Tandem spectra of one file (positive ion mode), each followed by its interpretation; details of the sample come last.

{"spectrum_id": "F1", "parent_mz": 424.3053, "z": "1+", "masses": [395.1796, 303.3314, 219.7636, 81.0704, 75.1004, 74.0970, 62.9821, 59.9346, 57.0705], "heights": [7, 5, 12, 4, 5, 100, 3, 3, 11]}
Tentative composition C24H42NO5+. Retention 406 s.
Peaks:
  74.0970 C4H12N+
  57.0705 C4H9+

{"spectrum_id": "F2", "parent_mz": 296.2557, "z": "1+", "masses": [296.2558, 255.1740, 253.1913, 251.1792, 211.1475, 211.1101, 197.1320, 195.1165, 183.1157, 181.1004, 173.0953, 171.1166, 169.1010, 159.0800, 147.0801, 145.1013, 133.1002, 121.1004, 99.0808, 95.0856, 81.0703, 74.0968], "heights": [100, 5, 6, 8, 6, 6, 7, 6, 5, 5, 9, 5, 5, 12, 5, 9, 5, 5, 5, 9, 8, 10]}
The ion is C16H35NNaO2+. This ion alone may not settle the call. Retention 406 s.

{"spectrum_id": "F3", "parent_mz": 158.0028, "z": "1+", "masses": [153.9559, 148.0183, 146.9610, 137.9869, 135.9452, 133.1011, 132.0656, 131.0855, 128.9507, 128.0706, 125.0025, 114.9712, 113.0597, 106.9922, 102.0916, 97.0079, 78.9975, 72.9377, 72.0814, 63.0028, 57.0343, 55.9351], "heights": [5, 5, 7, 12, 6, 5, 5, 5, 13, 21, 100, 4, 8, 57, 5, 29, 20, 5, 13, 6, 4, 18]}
No formula scored well. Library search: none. Retention 409 s.

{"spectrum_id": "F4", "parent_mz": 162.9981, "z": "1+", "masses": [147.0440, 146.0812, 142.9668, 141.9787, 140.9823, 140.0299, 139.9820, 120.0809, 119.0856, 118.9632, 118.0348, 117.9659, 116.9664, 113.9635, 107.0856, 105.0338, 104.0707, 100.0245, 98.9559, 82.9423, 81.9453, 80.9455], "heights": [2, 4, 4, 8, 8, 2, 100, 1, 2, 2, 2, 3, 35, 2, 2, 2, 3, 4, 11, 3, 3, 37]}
Reads as inorganic or metal-containing ion. Retention 410 s.

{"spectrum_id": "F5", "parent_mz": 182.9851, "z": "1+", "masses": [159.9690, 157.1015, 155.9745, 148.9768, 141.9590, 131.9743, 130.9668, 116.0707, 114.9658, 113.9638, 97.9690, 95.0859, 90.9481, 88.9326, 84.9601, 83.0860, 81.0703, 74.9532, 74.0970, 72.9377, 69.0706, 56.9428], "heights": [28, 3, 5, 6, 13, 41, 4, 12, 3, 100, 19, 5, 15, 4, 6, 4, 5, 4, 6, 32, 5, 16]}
Reads as inorganic or metal-containing ion. Retention 410 s.

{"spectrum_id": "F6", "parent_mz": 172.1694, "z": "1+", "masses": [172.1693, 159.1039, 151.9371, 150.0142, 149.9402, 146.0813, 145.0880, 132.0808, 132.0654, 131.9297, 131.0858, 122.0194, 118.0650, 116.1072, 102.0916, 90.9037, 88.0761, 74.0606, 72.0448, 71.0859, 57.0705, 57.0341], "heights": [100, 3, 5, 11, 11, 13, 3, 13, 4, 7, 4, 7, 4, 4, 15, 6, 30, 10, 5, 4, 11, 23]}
Ion C10H22NO+, likely [M+H]+ of C10H21NO; structure open. Retention 411 s.
Candidates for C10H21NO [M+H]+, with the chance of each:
  Decanamide, CCCCCCCCCC(N)=O: 0.14
  N-pentylpentanamide, CCCCCNC(=O)CCCC: 0.05
  other: 0.81
Peaks:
  172.1693 C10H22NO+ precursor
  116.1072 C6H14NO+
  102.0916 C5H12NO+
  88.0761 C4H10NO+
  74.0606 C3H8NO+
  72.0448 C3H6NO+
  71.0859 C5H11+
  57.0705 C4H9+
  57.0341 C3H5O+

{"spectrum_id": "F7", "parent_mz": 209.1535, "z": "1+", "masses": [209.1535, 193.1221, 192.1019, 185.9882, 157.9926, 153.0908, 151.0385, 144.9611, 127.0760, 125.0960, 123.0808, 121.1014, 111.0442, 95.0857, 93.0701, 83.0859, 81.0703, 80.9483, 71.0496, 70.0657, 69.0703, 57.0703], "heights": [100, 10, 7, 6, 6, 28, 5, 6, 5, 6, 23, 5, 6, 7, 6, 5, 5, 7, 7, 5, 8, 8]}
Mass differences fit C4H8 to 153.0908. Fragments with one fitting formula: 127.0760 C7H11O2+, 125.0960 C8H13O+, 123.0808 C8H11O+, 121.1014 C9H13+, 111.0442 C6H7O2+, 95.0857 C7H11+, 93.0701 C7H9+, 83.0859 C6H11+, 81.0703 C6H9+, 71.0496 C4H7O+, 69.0703 C5H9+, 57.0703 C4H9+. No formula scored well. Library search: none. Retention 412 s.

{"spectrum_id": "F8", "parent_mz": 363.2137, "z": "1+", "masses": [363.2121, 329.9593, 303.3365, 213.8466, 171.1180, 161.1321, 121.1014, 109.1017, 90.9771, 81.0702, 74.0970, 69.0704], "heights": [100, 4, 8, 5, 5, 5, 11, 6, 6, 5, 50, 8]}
Fragments with one fitting formula: 121.1014 C9H13+, 109.1017 C8H13+, 81.0702 C6H9+, 74.0970 C4H12N+, 69.0704 C5H9+. No formula scored well. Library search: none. Retention 413 s.

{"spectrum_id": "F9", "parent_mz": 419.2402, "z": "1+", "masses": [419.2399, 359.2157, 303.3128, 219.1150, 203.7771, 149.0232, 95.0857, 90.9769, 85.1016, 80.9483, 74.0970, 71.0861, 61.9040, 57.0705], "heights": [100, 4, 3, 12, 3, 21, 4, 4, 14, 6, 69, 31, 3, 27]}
Tentative composition C22H36NaO6+. Retention 414 s.
Peaks:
  419.2399 C22H36NaO6+ precursor
  149.0232 C8H5O3+
  95.0857 C7H11+
  85.1016 C6H13+
  71.0861 C5H11+
  57.0705 C4H9+

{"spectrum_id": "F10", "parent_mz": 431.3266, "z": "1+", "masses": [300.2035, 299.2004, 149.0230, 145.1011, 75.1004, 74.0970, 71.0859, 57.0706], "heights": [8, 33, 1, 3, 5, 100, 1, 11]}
Tentative composition C26H43N2O3+. This ion alone may not settle the call. Retention 415 s.
Peaks:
  299.2004 C20H27O2+
  74.0970 C4H12N+
  57.0706 C4H9+

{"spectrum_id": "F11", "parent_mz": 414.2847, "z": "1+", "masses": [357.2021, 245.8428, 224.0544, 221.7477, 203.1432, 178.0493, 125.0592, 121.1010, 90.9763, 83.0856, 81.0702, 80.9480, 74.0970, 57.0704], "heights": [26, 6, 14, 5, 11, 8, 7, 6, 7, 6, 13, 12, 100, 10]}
Tentative composition C22H40NO6+. This scan alone may not settle the call. Retention 415 s.
Peaks:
  203.1432 C14H19O+
  178.0493 C9H8NO3+
  125.0592 C7H9O2+
  121.1010 C9H13+
  83.0856 C6H11+
  81.0702 C6H9+
  57.0704 C4H9+

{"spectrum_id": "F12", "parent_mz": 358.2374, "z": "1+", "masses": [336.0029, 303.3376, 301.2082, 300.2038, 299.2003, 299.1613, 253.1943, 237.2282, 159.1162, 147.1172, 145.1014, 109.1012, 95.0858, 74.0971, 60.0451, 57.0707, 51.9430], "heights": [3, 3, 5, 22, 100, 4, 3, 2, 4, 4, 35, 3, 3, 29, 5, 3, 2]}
Tentative composition C22H32NO3+. Retention 416 s.
Peaks:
  299.2003 C20H27O2+
  147.1172 C11H15+
  145.1014 C11H13+
  74.0971 C4H12N+
  60.0451 C2H6NO+

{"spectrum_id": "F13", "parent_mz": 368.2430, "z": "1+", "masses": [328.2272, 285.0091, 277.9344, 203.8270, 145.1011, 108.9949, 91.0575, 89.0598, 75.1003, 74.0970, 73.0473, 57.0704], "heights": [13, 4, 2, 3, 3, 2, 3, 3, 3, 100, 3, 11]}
Tentative composition C20H34NO5+. Retention 418 s.
Peaks:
  74.0970 C4H12N+
  57.0704 C4H9+

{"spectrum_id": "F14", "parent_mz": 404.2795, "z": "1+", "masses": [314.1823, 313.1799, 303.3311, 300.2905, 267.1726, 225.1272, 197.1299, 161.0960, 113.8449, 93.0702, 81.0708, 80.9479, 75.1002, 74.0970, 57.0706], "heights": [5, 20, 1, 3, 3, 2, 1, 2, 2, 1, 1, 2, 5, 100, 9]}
Formula candidates: C24H38NO4+ (40% of fragment height). If right, neutral C24H37NO4, [M+H]+. Assuming C24H38NO4+: assigned ions: 74.0970 C4H12N+, 57.0706 C4H9+. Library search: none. Retention 418 s.

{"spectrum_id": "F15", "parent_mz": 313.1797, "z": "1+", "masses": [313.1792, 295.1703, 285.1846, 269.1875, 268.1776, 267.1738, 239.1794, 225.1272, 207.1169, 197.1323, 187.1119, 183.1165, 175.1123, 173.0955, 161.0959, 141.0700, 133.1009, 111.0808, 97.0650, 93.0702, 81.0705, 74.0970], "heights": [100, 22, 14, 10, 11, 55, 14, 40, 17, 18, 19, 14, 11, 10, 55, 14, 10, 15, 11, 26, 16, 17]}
Ion C20H25O3+, likely [M+H]+ of C20H24O3; structure open. Retention 419 s.
Peaks:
  313.1792 C20H25O3+ precursor
  295.1703 C20H23O2+
  285.1846 C19H25O2+
  267.1738 C19H23O+
  239.1794 C18H23+
  225.1272 C16H17O+
  207.1169 C16H15+
  197.1323 C15H17+
  187.1119 C13H15O+
  183.1165 C14H15+
  175.1123 C12H15O+
  173.0955 C12H13O+
  161.0959 C11H13O+
  141.0700 C11H9+
  133.1009 C10H13+
  111.0808 C7H11O+
  97.0650 C6H9O+
  93.0702 C7H9+
  81.0705 C6H9+

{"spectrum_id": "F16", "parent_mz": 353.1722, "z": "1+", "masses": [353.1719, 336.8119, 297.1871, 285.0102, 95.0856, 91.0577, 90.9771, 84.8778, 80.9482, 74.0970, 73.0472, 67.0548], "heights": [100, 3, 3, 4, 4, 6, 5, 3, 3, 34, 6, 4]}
Tentative composition C20H26NaO4+. This scan alone may not settle the call. Retention 420 s.

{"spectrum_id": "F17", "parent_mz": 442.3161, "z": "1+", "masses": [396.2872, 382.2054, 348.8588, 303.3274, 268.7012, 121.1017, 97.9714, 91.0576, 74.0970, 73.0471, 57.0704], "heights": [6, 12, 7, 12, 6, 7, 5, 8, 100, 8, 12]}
Tentative composition C24H44NO6+. This ion alone may not settle the call. Retention 421 s.
Peaks:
  121.1017 C9H13+
  74.0970 C4H12N+
  57.0704 C4H9+

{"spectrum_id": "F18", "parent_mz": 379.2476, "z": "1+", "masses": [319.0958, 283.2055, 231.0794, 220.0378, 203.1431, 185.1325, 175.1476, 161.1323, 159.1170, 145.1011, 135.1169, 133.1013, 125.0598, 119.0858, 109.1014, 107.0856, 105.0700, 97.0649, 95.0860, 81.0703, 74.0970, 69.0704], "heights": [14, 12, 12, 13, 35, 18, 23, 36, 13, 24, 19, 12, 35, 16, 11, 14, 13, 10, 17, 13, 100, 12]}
Ion C22H35O5+, likely [M+H]+ of C22H34O5; structure open. Retention 421 s.
Candidates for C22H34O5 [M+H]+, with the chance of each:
  Pleuromutilin, C=CC1(C)CC(OC(=O)CO)C2(C)C(C)CCC3(CCC(=O)C32)C(C)C1O: 0.40
  1,9-dideoxyforskolin, C=CC1(C)CC(=O)C2C3(C)CCCC(C)(C)C3C(O)C(OC(C)=O)C2(C)O1: 0.10
  CC(=O)OCC1=CC(=O)CC2C1(C)CCC(C)C2(C)CCC(C)CC(=O)O: 0.08
  other: 0.42
Peaks:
  283.2055 C20H27O+
  203.1431 C14H19O+
  185.1325 C14H17+
  175.1476 C13H19+
  161.1323 C12H17+
  159.1170 C12H15+
  145.1011 C11H13+
  135.1169 C10H15+
  133.1013 C10H13+
  125.0598 C7H9O2+
  119.0858 C9H11+
  109.1014 C8H13+
  107.0856 C8H11+
  105.0700 C8H9+
  97.0649 C6H9O+
  95.0860 C7H11+
  81.0703 C6H9+
  69.0704 C5H9+

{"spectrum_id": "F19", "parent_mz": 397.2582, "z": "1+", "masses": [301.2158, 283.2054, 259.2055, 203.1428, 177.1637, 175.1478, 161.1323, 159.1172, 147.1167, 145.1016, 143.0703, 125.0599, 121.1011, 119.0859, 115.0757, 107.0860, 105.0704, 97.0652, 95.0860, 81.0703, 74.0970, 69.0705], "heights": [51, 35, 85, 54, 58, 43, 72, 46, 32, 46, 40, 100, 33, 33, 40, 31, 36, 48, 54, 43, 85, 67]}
Tentative composition C22H37O6+. This ion alone may not settle the call. Retention 422 s.
Peaks:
  301.2158 C20H29O2+
  283.2054 C20H27O+
  259.2055 C18H27O+
  203.1428 C14H19O+
  177.1637 C13H21+
  175.1478 C13H19+
  161.1323 C12H17+
  159.1172 C12H15+
  147.1167 C11H15+
  145.1016 C11H13+
  143.0703 C7H11O3+
  125.0599 C7H9O2+
  121.1011 C9H13+
  119.0859 C9H11+
  115.0757 C6H11O2+
  107.0860 C8H11+
  105.0704 C8H9+
  97.0652 C6H9O+
  95.0860 C7H11+
  81.0703 C6H9+
  69.0705 C5H9+

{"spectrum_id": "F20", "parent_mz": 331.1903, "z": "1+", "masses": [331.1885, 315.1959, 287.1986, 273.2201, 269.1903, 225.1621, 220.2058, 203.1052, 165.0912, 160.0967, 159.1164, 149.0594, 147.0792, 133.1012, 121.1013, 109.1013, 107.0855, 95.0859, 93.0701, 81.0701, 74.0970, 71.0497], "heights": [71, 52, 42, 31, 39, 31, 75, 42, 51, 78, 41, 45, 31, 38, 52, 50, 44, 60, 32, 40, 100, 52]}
Fragments with one fitting formula: 165.0912 C10H13O2+, 133.1012 C10H13+, 121.1013 C9H13+, 109.1013 C8H13+, 107.0855 C8H11+, 95.0859 C7H11+, 93.0701 C7H9+, 81.0701 C6H9+, 71.0497 C4H7O+. No formula scored well. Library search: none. Retention 423 s.

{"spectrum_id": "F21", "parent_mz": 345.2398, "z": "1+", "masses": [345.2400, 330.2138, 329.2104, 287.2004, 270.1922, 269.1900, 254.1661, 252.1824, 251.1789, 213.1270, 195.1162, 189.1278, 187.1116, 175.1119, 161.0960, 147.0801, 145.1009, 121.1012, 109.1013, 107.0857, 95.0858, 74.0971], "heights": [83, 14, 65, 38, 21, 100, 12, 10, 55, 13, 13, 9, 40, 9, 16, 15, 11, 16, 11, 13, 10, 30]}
The ion is C20H34NaO3+. This scan alone may not settle the call. Retention 423 s.

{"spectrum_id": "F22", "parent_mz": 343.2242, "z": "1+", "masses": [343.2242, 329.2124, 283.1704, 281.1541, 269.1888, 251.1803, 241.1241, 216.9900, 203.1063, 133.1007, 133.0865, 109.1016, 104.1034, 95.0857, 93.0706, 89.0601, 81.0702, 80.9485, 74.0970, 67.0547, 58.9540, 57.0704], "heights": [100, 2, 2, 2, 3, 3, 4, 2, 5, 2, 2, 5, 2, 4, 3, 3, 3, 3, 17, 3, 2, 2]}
Ion C20H32NaO3+, likely [M+Na]+ of C20H32O3; structure open. This ion alone may not settle the call. Retention 425 s.
Peaks:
  343.2242 C20H32NaO3+ precursor
  269.1888 C17H26NaO+
  251.1803 C19H23+
  203.1063 C13H15O2+
  133.1007 C10H13+
  109.1016 C8H13+
  95.0857 C7H11+
  93.0706 C7H9+
  81.0702 C6H9+
  67.0547 C5H7+
  57.0704 C4H9+

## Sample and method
Source given for the study: environmental samples
MS platform: Q Exactive HF
Preparation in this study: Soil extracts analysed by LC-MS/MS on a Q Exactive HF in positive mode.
Run details: material: forest soil; method: positive mode LC-MS/MS, Q Exactive HF; setting: forest
Project: Tuebingen Forest Soil Meta-Metabolome
